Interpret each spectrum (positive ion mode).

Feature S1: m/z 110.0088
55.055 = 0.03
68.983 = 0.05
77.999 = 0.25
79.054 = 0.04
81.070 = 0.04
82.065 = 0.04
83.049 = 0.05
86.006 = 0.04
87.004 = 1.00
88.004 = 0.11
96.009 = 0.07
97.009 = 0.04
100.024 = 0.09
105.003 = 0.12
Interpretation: Probably not a sample metabolite as such: magnesium adduct ion, MgC3H4NO2+. It comes off at 0.8 min.

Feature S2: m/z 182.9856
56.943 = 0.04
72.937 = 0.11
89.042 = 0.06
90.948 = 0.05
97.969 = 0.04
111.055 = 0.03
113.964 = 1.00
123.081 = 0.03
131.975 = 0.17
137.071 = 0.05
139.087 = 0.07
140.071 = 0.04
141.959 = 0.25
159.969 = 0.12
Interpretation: Likely inorganic or metal-containing ion. It comes off at 0.7 min.

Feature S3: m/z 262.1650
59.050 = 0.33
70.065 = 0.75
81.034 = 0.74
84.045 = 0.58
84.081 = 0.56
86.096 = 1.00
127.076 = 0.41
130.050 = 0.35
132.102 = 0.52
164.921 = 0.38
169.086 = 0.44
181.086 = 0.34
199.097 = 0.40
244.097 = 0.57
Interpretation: C12H24NO5+; most likely C12H23NO5 as [M+H]+. No structure assigned. It comes off at 0.8 min.
Candidates for C12H20O5 [M+NH4]+, with the chance of each: C=CCOC1OC(C)C(O)C2OC(C)(C)OC12 12% | something else 88%
Peak assignments: 199.097 = C10H15O4+ | 181.086 = C10H13O3+ | 169.086 = C9H13O3+ | 132.102 = C6H14NO2+ | 130.050 = C5H8NO3+ | 127.076 = C7H11O2+ | 86.096 = C5H12N+ | 84.081 = C5H10N+ | 84.045 = C4H6NO+ | 81.034 = C5H5O+ | 70.065 = C4H8N+ | 59.050 = C3H7O+

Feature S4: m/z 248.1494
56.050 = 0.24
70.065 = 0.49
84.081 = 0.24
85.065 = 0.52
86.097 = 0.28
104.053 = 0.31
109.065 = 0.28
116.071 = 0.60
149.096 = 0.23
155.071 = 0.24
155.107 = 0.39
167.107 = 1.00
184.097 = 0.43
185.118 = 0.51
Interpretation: Tentative composition C11H22NO5+. It comes off at 0.8 min.
Peak assignments: 185.118 = C10H17O3+ | 184.097 = C9H14NO3+ | 167.107 = C10H15O2+ | 155.107 = C9H15O2+ | 155.071 = C8H11O3+ | 149.096 = C10H13O+ | 109.065 = C7H9O+ | 85.065 = C5H9O+

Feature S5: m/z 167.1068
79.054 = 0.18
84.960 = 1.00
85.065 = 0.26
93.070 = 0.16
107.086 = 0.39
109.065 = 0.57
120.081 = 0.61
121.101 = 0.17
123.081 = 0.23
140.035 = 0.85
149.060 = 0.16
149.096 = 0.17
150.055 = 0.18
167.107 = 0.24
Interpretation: Precursor loses H2O to 149.096, CH2O2 to 121.101, C2H4O2 to 107.086. Fragments with one fitting formula: 149.096 C10H13O+, 123.081 C8H11O+, 121.101 C9H13+, 120.081 C8H10N+, 109.065 C7H9O+, 107.086 C8H11+, 93.070 C7H9+, 85.065 C5H9O+, 79.054 C6H7+. Often a marker: 120.081 (phenylalanine immonium); isomers are possible. It comes off at 0.7 min.

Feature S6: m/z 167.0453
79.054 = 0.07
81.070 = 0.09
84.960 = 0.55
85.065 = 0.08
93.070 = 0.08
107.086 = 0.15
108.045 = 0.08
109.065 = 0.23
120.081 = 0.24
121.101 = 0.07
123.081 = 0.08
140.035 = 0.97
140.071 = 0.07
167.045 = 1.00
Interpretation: C7H7N2O3+; most likely C7H6N2O3 as [M+H]+. No structure assigned. It comes off at 0.8 min.

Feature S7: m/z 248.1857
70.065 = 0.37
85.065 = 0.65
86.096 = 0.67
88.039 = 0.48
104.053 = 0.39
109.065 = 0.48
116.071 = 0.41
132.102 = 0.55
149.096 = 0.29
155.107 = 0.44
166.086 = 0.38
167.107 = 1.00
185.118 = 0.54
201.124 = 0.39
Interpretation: Tentative composition C12H26NO4+. It comes off at 0.7 min.
Candidates, with the chance of each: 10-ethoxy-10-oxodecanoic acid, CCOC(=O)CCCCCCCCC(=O)O as [M+NH4]+ 30% | ethyl 5-[(4S)-2,2-dimethyl-1,3-dioxolan-4-yl]pentanoate, CCOC(=O)CCCCC1COC(C)(C)O1 as [M+NH4]+ 4% | 2-(1-amino-2-methylpropyl)-6-propyloxane-3,4,5-triol, CCCC1OC(C(N)C(C)C)C(O)C(O)C1O as [M+H]+ 3% | something else 63%
Peak assignments: 185.118 = C10H17O3+ | 167.107 = C10H15O2+ | 155.107 = C9H15O2+ | 149.096 = C10H13O+ | 132.102 = C6H14NO2+ | 116.071 = C5H10NO2+ | 109.065 = C7H9O+ | 88.039 = C3H6NO2+ | 86.096 = C5H12N+ | 85.065 = C5H9O+ | 70.065 = C4H8N+

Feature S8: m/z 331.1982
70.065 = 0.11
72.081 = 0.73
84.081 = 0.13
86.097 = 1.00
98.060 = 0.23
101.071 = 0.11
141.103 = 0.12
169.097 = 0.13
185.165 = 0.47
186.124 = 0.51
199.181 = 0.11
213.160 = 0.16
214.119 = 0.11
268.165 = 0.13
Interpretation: [M+H]+ of C14H26N4O5; a weak lead is Asn-Val-Val, CC(C)C(NC(=O)C(NC(=O)C(N)CC(N)=O)C(C)C)C(=O)O or something close to it. Likely class: Polypeptides. It comes off at 0.8 min.
Candidates for C14H26N4O5 [M+H]+, with the chance of each: Asn-Val-Val, CC(C)C(NC(=O)C(NC(=O)C(N)CC(N)=O)C(C)C)C(=O)O 37% | something else 63%
Peak assignments: 268.165 = C13H22N3O3+ | 214.119 = C9H16N3O3+ | 213.160 = C11H21N2O2+ | 199.181 = C11H23N2O+ | 186.124 = C8H16N3O2+ | 185.165 = C10H21N2O+ | 169.097 = C8H13N2O2+ | 141.103 = C7H13N2O+ | 101.071 = C4H9N2O+ | 98.060 = C5H8NO+ | 86.097 = C5H12N+ | 84.081 = C5H10N+ | 72.081 = C4H10N+ | 70.065 = C4H8N+

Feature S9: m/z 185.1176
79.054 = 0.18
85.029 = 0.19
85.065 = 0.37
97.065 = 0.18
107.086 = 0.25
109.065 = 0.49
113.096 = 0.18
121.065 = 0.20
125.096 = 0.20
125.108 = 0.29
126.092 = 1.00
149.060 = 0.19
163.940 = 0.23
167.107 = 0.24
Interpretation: Precursor loses H2O to 167.107, C2H4O2 to 125.096. Fragments with one fitting formula: 126.092 C7H12NO+, 125.108 C7H13N2+, 125.096 C8H13O+, 113.096 C7H13O+, 109.065 C7H9O+, 107.086 C8H11+, 97.065 C6H9O+, 85.065 C5H9O+, 85.029 C4H5O2+, 79.054 C6H7+. It comes off at 0.7 min.

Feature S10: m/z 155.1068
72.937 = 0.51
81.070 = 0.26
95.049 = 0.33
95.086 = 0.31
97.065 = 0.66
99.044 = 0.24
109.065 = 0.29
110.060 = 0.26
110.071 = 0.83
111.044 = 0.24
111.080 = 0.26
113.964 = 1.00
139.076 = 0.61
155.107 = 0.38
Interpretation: C9H15O2+; most likely C9H14O2 as [M+H]+. No structure assigned. It comes off at 0.7 min.
Peak assignments: 155.107 = C9H15O2+ (precursor) | 139.076 = C8H11O2+ | 111.080 = C7H11O+ | 111.044 = C6H7O2+ | 109.065 = C7H9O+ | 99.044 = C5H7O2+ | 97.065 = C6H9O+ | 95.086 = C7H11+ | 95.049 = C6H7O+ | 81.070 = C6H9+

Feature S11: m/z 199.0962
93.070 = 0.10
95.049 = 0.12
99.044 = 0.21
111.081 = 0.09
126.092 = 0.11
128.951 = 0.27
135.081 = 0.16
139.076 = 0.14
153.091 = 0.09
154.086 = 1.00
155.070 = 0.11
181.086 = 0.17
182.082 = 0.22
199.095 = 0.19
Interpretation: Tentative composition C10H15O4+. This scan alone may not settle the call. Some main peaks are unassigned, so the spectrum may be mixed. It comes off at 0.7 min.

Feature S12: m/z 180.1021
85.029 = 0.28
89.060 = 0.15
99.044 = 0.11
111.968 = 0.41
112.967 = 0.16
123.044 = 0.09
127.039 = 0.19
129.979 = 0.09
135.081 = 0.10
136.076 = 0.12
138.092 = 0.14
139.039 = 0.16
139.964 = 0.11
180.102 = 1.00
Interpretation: Precursor loses C2H2O to 138.092, CH3NO to 135.081. Fragments with one fitting formula: 138.092 C8H12NO+, 136.076 C8H10NO+, 135.081 C9H11O+, 123.044 C7H7O2+, 99.044 C5H7O2+, 85.029 C4H5O2+. Often a marker: 136.076 (tyrosine immonium); isomers are possible. It comes off at 0.8 min.

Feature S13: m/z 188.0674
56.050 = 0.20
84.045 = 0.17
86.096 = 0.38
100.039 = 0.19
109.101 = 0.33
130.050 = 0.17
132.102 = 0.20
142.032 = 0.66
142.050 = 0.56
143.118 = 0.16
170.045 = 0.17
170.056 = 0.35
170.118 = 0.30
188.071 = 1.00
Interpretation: Precursor loses H2O to 170.056. Fragments with one fitting formula: 170.056 C6H8N3O3+, 142.050 C6H8NO3+, 130.050 C5H8NO3+, 100.039 C4H6NO2+, 84.045 C4H6NO+, 56.050 C3H6N+. Often a marker: 84.045 (glutamate or glutamine fragment); isomers are possible. It comes off at 0.7 min.

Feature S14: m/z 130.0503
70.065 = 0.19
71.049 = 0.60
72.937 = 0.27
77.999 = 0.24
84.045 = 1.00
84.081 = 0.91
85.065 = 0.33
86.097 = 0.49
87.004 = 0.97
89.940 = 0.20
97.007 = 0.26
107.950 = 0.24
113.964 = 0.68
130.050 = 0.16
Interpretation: The ion is C5H8NO3+. Some main peaks are unassigned, so the spectrum may be mixed. It comes off at 0.7 min.

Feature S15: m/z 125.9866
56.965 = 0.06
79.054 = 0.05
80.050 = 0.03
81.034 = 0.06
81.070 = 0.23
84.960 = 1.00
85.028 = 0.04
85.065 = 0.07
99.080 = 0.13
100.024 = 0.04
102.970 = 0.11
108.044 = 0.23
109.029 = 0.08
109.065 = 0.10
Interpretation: Probably not a sample metabolite as such: calcium adduct ion, CaC3H4NO2+. It comes off at 0.7 min.

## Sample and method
Species: Homo sapiens
Instrument: Q Exactive
Study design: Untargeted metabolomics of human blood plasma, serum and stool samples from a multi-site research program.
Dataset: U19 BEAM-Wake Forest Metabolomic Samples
